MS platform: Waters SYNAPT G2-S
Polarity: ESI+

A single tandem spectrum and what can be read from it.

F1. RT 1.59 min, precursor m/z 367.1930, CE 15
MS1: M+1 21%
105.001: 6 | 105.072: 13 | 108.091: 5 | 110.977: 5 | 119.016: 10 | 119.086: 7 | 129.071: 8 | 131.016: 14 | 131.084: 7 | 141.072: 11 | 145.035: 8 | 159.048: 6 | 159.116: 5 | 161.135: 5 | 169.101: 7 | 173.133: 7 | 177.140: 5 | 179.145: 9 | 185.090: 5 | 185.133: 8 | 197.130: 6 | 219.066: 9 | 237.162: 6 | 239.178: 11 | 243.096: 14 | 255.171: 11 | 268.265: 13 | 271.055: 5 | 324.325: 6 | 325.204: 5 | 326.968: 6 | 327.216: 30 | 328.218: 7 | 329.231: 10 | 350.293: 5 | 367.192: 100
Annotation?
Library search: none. No confident formula. Low-mass fragments fit 173.133 C13H17+, 169.101 C13H13+, 159.116 C12H15+, 129.071 C10H9+, 119.086 C9H11+.
